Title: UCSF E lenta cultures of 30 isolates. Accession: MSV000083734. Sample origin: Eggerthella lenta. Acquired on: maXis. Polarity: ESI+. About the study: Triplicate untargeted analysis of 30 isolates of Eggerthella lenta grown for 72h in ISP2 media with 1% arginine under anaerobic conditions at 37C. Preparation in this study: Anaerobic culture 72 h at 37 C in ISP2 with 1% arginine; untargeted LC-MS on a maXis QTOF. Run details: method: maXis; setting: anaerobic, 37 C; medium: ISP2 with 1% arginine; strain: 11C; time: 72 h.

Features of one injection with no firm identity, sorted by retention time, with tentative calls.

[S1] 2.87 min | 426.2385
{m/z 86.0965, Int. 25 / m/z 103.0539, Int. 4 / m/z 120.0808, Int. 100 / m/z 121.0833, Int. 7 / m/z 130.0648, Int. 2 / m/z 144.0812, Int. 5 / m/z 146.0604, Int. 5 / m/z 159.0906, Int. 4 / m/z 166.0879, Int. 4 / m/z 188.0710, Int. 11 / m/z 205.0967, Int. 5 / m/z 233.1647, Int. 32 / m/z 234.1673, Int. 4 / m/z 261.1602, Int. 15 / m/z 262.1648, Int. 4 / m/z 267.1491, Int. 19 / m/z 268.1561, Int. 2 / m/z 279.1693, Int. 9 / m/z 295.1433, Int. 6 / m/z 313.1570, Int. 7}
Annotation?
[M+H]+ of C24H31N3O4; a weak lead is Leu-Phe-Phe, CC(C)CC(N)C(=O)NC(Cc1ccccc1)C(=O)NC(Cc1ccccc1)C(=O)O or something close to it.
Structure candidates for C24H31N3O4 [M+H]+, most likely first: Phe-Leu-Phe, CC(C)CC(NC(=O)C(N)Cc1ccccc1)C(=O)NC(Cc1ccccc1)C(=O)O, p=0.25; Leu-Phe-Phe, CC(C)CC(N)C(=O)NC(Cc1ccccc1)C(=O)NC(Cc1ccccc1)C(=O)O, p=0.14; Phe-Phe-Leu, CC(C)CC(NC(=O)C(Cc1ccccc1)NC(=O)C(N)Cc1ccccc1)C(=O)O, p=0.04; Phe-Ile-Phe, CCC(C)C(NC(=O)C(N)Cc1ccccc1)C(=O)NC(Cc1ccccc1)C(=O)O, p=0.03; something else, p=0.54
Assigned peaks: m/z 313.1570 C18H21N2O3+ (C6H11NO lost); m/z 295.1433 C18H19N2O2+ (C6H13NO2 lost); m/z 279.1693 C15H23N2O3+ (C9H9NO lost); m/z 267.1491 C17H19N2O+ (C7H13NO3 lost); m/z 261.1602 C15H21N2O2+ (C9H11NO2 lost); m/z 233.1647 C14H21N2O+ (C10H11NO3 lost); m/z 205.0967 C11H13N2O2+; m/z 188.0710 C11H10NO2+; m/z 146.0604 C9H8NO+; m/z 144.0812 C10H10N+; m/z 120.0808 C8H10N+; m/z 103.0539 C8H7+; m/z 86.0965 C5H12N+

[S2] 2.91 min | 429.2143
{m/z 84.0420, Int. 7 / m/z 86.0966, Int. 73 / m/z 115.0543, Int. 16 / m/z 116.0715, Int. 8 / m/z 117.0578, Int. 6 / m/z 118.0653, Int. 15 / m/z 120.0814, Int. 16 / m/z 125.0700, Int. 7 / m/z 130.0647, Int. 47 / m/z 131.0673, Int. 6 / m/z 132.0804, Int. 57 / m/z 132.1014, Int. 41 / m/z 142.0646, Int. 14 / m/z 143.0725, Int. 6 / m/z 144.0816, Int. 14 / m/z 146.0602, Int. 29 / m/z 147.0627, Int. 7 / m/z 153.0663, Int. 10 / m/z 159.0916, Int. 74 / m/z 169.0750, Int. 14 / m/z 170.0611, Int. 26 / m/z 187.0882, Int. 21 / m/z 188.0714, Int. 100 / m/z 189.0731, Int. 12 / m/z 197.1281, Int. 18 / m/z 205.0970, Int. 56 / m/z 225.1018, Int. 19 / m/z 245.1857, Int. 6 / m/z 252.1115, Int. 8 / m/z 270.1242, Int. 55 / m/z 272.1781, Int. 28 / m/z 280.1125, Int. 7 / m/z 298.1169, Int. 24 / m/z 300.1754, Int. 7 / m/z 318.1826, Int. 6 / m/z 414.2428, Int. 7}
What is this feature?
Likely formula C22H28N4O5 ([M+H]+, ion C22H29N4O5+).
Assigned peaks: m/z 318.1826 C17H24N3O3+ (C5H5NO2 lost); m/z 280.1125 C21H14N+ (CH15N3O5 lost); m/z 272.1781 C18H24O2+•; m/z 270.1242 C15H16N3O2+ (C7H13NO3 lost); m/z 225.1018 C14H13N2O+; m/z 205.0970 C11H13N2O2+; m/z 197.1281 C10H17N2O2+; m/z 188.0714 C11H10NO2+; m/z 170.0611 C11H8NO+; m/z 159.0916 C10H11N2+; m/z 153.0663 C7H9N2O2+; m/z 146.0602 C9H8NO+; m/z 144.0816 C10H10N+; m/z 142.0646 C10H8N+; m/z 132.1014 C6H14NO2+; m/z 132.0804 C9H10N+; m/z 130.0647 C9H8N+; m/z 120.0814 C8H10N+; m/z 118.0653 C8H8N+; m/z 116.0715 C5H10NO2+; m/z 115.0543 C9H7+; m/z 86.0966 C5H12N+

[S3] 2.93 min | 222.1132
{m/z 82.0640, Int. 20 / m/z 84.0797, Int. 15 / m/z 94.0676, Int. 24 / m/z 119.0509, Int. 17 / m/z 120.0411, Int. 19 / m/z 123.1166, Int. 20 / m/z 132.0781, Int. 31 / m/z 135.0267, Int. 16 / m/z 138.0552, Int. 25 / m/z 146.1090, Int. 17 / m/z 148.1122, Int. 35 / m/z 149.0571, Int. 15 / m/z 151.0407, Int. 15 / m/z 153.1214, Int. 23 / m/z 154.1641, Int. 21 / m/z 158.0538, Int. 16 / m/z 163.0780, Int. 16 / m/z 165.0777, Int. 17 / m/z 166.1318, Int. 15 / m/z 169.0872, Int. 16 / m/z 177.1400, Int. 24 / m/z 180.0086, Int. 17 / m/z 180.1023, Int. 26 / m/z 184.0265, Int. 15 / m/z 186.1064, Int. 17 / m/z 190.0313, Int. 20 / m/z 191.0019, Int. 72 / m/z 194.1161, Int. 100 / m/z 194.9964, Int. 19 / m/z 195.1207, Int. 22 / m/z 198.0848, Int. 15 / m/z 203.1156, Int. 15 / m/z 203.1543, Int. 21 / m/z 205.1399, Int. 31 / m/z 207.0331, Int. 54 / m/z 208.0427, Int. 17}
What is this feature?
Ion formula probably C12H16NO3+. Much of the strong signal is not assigned to this ion.

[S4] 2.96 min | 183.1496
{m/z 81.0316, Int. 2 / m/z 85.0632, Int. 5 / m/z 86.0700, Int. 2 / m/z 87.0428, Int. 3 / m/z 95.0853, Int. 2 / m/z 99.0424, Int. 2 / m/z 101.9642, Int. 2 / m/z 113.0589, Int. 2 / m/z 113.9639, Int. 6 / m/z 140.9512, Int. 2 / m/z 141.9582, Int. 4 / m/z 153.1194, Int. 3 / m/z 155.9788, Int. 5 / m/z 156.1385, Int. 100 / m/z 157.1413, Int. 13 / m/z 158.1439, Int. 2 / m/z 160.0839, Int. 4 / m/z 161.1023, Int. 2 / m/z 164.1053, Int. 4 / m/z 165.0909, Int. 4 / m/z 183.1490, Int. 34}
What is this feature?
Likely formula C10H18N2O ([M+H]+, ion C10H19N2O+). This scan alone may not settle the call.
Assigned peaks: m/z 183.1490 precursor; m/z 156.1385 C9H18NO+ (HCN lost)

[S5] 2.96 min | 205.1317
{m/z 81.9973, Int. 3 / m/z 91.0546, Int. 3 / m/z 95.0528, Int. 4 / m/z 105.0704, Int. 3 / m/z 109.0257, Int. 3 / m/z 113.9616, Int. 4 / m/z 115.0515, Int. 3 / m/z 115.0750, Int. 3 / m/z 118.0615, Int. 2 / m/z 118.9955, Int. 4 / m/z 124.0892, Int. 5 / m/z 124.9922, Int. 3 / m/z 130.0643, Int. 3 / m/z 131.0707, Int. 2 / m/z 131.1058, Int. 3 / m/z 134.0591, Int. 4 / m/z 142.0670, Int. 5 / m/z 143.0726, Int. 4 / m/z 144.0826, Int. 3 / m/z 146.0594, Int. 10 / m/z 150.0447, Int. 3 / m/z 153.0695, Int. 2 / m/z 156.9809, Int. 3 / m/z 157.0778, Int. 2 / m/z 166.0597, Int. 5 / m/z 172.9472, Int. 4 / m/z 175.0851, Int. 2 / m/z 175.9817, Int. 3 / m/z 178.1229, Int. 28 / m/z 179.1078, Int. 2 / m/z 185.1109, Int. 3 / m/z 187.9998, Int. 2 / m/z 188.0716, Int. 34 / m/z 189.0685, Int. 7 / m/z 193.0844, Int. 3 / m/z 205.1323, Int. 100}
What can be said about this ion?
Ion formula probably C10H18N2NaO+. This scan alone may not settle the call.

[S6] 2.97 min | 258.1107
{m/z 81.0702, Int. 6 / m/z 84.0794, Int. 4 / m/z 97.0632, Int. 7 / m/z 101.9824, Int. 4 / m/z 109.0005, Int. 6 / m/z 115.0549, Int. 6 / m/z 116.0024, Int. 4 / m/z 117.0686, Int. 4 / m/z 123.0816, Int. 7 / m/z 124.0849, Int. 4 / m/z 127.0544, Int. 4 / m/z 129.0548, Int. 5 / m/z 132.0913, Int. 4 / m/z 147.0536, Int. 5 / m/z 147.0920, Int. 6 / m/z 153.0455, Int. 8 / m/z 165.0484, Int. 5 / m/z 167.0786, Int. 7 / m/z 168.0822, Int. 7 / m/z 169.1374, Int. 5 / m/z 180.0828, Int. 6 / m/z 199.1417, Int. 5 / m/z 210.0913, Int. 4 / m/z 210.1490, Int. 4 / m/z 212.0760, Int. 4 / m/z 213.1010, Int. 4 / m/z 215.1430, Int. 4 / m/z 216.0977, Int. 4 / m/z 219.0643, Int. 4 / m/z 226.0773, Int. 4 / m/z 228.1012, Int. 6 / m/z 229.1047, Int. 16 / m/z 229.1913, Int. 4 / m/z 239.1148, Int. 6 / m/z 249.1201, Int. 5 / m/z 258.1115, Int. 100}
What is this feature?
Ion formula probably C13H17NNaO3+. Another ion of the same compound would help confirm this.

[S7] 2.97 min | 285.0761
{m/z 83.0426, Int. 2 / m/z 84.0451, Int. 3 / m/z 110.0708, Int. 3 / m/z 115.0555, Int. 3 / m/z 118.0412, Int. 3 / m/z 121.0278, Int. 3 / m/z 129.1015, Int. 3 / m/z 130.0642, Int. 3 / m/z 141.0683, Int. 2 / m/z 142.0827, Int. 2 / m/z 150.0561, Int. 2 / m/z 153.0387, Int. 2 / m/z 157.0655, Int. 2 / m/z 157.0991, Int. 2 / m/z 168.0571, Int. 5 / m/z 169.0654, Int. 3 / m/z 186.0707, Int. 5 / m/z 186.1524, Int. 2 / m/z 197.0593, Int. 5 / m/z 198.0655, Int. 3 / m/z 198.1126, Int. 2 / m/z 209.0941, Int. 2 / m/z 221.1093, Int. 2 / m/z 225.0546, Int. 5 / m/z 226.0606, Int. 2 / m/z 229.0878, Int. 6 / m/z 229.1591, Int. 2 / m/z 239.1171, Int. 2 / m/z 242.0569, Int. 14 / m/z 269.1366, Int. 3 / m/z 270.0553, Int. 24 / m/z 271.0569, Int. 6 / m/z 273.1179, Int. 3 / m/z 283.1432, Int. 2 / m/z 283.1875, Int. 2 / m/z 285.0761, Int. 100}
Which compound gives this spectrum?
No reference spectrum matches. No formula scored well. Precursor loses C2H4O2 to 225.0546. Small ions: 115.0555 C9H7+, 110.0708 C5H8N3+, 84.0451 C4H6NO+.

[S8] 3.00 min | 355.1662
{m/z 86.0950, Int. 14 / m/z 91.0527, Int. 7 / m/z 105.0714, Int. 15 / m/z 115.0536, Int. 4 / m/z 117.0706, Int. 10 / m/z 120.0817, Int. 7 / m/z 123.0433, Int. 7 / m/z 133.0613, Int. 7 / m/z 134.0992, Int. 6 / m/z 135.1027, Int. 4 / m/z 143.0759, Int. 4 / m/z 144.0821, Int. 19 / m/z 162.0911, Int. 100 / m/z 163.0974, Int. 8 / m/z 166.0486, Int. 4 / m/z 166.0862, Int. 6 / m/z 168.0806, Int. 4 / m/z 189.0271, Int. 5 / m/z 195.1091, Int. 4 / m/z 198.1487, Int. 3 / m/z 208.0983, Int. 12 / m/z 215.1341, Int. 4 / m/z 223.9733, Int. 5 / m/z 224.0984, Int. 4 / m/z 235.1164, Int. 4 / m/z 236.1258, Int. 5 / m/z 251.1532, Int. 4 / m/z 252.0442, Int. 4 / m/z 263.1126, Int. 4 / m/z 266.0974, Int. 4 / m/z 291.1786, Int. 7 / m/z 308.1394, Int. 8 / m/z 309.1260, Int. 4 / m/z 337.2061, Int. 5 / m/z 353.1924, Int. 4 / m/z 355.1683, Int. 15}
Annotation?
Likely formula C20H22N2O4 ([M+H]+, ion C20H23N2O4+).
Structure candidates for C20H22N2O4 [M+H]+, most likely first: CC(=O)NC(Cc1ccccc1)C(=O)NC(Cc1ccccc1)C(=O)O, p=0.14; something else, p=0.86
Assigned peaks: m/z 355.1683 precursor; m/z 266.0974 C20H12N+ (H11NO4 lost); m/z 208.0983 C11H14NO3+ (C9H9NO lost); m/z 166.0862 C9H12NO2+ (C11H11NO2 lost); m/z 162.0911 C10H12NO+ (C10H11NO3 lost); m/z 133.0613 C4H9N2O3+; m/z 123.0433 C7H7O2+; m/z 120.0817 C8H10N+; m/z 117.0706 C9H9+; m/z 115.0536 C9H7+

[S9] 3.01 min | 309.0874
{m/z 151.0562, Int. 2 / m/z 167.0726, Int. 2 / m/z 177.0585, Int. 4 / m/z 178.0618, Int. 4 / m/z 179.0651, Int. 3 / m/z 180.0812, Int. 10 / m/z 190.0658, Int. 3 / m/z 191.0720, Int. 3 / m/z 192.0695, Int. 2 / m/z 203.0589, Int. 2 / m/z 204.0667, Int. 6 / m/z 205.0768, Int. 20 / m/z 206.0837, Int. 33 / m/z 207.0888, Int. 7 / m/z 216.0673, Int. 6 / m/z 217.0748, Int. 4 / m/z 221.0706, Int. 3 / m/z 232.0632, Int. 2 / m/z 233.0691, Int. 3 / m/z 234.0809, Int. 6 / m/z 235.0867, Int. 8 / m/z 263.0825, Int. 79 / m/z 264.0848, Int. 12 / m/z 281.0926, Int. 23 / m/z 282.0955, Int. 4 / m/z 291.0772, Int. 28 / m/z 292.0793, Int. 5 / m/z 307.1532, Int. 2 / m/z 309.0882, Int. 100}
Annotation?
[M+H]+ of C17H12N2O4; best candidate, uncertain: Flazin, O=C(O)c1cc2c([nH]c3ccccc32)c(-c2ccc(CO)o2)n1.
Structure candidates for C17H12N2O4 [M+H]+, most likely first: Flazin, O=C(O)c1cc2c([nH]c3ccccc32)c(-c2ccc(CO)o2)n1, p=0.51; O=C1c2ncccc2-c2[nH]c(=O)c3cc(CO)c(CO)cc3c21, p=0.03; something else, p=0.46
Assigned peaks: m/z 309.0882 precursor; m/z 291.0772 C17H11N2O3+ (H2O lost); m/z 281.0926 C16H13N2O3+ (CO lost); m/z 263.0825 C16H11N2O2+ (CH2O2 lost); m/z 235.0867 C15H11N2O+ (C2H2O3 lost); m/z 221.0706 C14H9N2O+ (C3H4O3 lost); m/z 216.0673 C12H10NO3+ (C5H3NO lost); m/z 206.0837 C14H10N2+•; m/z 205.0768 C14H9N2+ (C3H4O4 lost); m/z 204.0667 C11H10NO3+ (C6H3NO lost); m/z 190.0658 C14H8N+ (C3H5NO4 lost); m/z 180.0812 C13H10N+ (C4H3NO4 lost)

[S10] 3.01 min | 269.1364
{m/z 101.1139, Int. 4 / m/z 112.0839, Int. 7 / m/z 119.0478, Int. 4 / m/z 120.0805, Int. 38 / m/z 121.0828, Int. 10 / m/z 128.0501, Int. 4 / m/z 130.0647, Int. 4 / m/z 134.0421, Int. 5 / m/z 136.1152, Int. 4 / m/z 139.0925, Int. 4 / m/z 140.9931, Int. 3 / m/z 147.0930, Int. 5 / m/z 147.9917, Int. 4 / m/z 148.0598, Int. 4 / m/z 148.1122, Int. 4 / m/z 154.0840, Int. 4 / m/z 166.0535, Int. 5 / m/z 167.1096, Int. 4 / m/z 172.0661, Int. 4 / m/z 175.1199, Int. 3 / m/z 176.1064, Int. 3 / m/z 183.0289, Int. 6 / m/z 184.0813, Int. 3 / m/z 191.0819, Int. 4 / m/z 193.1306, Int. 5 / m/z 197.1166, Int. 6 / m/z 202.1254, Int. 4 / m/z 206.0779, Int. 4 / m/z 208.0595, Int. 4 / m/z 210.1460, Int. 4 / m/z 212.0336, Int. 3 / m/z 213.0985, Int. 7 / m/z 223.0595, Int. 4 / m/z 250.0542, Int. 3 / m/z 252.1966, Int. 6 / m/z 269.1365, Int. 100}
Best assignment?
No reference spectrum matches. No formula scored well. Small ions: 148.1122 C10H14N+, 130.0647 C9H8N+, 128.0501 C9H6N+, 120.0805 C8H10N+.

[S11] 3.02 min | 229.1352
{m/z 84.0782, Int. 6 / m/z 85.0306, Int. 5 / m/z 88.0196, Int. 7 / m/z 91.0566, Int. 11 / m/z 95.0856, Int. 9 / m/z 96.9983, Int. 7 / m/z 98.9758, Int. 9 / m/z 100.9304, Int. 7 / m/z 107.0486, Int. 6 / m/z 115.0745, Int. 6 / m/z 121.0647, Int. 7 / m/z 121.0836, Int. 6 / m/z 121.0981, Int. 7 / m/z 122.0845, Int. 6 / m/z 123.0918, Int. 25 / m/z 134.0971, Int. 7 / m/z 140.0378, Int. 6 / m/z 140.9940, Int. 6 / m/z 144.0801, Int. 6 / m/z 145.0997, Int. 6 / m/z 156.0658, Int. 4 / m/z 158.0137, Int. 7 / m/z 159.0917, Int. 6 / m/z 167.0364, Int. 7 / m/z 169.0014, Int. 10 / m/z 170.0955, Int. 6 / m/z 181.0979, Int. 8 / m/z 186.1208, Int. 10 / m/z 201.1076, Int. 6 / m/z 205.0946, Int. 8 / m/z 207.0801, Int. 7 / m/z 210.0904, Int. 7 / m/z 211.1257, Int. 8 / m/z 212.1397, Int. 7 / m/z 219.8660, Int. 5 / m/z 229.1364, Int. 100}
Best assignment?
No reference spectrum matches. No formula scored well. Precursor loses H2O to 211.1257. Small ions: 159.0917 C10H11N2+, 134.0971 C9H12N+, 123.0918 C7H11N2+, 95.0856 C7H11+.

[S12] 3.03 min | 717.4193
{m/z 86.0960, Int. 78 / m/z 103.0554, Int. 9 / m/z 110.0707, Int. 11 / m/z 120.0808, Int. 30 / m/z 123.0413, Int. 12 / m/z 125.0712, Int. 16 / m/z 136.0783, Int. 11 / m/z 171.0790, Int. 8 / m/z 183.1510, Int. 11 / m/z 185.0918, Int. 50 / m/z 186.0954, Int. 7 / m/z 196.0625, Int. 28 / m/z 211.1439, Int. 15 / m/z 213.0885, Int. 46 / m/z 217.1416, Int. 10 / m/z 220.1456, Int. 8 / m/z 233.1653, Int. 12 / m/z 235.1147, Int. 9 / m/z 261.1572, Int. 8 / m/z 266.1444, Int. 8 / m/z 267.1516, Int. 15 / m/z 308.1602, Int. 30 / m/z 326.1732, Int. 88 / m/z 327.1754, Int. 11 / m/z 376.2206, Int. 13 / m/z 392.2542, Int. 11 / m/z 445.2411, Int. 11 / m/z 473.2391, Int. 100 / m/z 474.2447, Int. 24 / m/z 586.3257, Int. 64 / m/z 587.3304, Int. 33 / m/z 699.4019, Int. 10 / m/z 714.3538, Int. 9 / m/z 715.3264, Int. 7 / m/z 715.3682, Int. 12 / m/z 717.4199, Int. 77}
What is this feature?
Likely formula C36H56N6O9 ([M+H]+, ion C36H57N6O9+).
Assigned peaks: m/z 717.4199 precursor; m/z 587.3304 C32H47N2O8+ (C4H10N4O lost); m/z 445.2411 C18H33N6O7+; m/z 392.2542 C21H34N3O4+; m/z 376.2206 C15H30N5O6+; m/z 308.1602 C15H22N3O4+; m/z 261.1572 C10H21N4O4+; m/z 235.1147 C6H15N6O4+; m/z 233.1653 C14H21N2O+; m/z 220.1456 C12H18N3O+; m/z 217.1416 C7H17N6O2+; m/z 211.1439 C11H19N2O2+; m/z 196.0625 C10H6N5+; m/z 185.0918 C8H13N2O3+; m/z 125.0712 C6H9N2O+; m/z 120.0808 C8H10N+; m/z 110.0707 C5H8N3+; m/z 103.0554 C8H7+; m/z 86.0960 C5H12N+

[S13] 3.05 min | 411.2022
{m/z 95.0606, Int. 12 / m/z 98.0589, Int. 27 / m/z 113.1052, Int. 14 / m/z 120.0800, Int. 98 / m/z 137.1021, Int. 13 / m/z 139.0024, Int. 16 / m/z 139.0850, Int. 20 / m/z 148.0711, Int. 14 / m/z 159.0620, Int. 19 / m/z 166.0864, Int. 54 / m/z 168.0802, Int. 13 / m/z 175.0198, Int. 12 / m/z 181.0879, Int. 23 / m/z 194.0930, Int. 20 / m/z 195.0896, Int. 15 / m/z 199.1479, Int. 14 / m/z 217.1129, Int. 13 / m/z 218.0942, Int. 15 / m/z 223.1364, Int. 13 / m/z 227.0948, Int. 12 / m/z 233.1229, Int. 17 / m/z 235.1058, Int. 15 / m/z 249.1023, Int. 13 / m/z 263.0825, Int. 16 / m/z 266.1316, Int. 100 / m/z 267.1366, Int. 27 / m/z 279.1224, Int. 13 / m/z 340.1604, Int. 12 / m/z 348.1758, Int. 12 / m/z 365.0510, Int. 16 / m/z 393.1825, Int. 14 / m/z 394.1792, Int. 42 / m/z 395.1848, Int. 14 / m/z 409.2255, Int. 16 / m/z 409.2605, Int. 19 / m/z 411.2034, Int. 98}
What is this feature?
Ion formula probably C22H27N4O4+. Another ion of the same compound would help confirm this.
Assigned peaks: m/z 411.2034 precursor; m/z 394.1792 C22H24N3O4+ (NH3 lost); m/z 279.1224 C13H17N3O4+•; m/z 266.1316 C18H18O2+•; m/z 263.0825 C16H11N2O2+ (C6H16N2O2 lost); m/z 249.1023 C16H13N2O+ (C6H14N2O3 lost); m/z 227.0948 C14H13NO2+•; m/z 223.1364 C16H17N+•; m/z 218.0942 C13H14O3+•; m/z 199.1479 C15H19+; m/z 195.0896 C10H13NO3+•; m/z 194.0930 C9H12N3O2+; m/z 181.0879 C13H11N+•; m/z 168.0802 C12H10N+; m/z 166.0864 C9H12NO2+; m/z 148.0711 C4H10N3O3+; m/z 120.0800 C8H10N+; m/z 95.0606 C5H7N2+

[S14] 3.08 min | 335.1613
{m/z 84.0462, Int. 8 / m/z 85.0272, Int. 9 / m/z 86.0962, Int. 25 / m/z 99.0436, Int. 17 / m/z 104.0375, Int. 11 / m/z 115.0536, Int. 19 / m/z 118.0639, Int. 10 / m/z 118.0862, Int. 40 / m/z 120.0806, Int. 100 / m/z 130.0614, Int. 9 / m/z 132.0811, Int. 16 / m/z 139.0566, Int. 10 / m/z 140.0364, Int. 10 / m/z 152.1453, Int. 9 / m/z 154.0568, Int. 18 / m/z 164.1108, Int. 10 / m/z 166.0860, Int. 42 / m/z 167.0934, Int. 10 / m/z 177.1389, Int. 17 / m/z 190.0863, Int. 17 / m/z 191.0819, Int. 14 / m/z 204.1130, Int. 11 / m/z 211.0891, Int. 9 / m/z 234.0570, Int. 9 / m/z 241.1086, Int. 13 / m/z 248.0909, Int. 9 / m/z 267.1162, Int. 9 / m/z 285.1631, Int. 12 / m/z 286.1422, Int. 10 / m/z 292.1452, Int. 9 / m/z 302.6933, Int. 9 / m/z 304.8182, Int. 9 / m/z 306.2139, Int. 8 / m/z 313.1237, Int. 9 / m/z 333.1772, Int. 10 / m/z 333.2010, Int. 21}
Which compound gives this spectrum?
Ion formula probably C17H23N2O5+. This scan alone may not settle the call.
Assigned peaks: m/z 248.0909 C13H14NO4+ (C4H9NO lost); m/z 241.1086 C12H17O5+ (C5H6N2 lost); m/z 191.0819 C10H11N2O2+ (C7H12O3 lost); m/z 190.0863 C11H12NO2+ (C6H11NO3 lost); m/z 177.1389 C11H17N2+ (C6H6O5 lost); m/z 167.0934 C9H13NO2+•; m/z 166.0860 C9H12NO2+ (C8H11NO3 lost); m/z 132.0811 C9H10N+; m/z 120.0806 C8H10N+; m/z 118.0862 C5H12NO2+; m/z 115.0536 C9H7+; m/z 104.0375 C6H4N2+•; m/z 99.0436 C5H7O2+; m/z 86.0962 C5H12N+

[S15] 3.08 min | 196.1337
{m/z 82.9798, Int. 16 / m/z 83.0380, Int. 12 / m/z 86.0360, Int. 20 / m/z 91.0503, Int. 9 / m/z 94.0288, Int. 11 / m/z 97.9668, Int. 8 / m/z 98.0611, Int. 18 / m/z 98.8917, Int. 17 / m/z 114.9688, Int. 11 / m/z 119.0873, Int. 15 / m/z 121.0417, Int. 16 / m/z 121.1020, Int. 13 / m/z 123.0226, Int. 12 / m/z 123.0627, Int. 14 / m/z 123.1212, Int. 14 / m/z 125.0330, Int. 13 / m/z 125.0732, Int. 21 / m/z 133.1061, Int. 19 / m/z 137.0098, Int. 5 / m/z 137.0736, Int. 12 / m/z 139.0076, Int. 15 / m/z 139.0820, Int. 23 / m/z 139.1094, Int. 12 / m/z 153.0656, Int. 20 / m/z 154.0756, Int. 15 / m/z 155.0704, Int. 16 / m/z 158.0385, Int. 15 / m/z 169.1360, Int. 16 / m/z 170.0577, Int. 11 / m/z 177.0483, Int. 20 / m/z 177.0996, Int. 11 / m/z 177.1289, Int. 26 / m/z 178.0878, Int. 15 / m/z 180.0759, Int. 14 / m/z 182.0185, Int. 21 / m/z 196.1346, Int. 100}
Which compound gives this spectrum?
Ion formula probably C11H18NO2+.

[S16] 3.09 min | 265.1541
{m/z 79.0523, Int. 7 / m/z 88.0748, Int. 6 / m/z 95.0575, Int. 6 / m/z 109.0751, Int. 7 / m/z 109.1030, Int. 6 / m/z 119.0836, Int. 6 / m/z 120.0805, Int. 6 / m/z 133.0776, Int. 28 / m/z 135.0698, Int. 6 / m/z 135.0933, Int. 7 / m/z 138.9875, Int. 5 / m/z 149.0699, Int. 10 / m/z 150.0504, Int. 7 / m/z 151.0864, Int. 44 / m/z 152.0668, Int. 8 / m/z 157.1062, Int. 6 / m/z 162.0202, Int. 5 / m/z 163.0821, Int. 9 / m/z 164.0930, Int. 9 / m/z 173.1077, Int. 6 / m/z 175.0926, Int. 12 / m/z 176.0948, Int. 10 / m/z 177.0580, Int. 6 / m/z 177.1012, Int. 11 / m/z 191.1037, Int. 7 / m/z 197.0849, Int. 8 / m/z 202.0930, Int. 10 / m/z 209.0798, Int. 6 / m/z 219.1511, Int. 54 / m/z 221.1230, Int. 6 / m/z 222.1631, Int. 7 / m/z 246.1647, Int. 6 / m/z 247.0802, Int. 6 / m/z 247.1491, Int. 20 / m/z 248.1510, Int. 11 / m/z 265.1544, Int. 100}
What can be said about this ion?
Ion formula C14H21N2O3+; adduct and structure open. This scan alone may not settle the call.
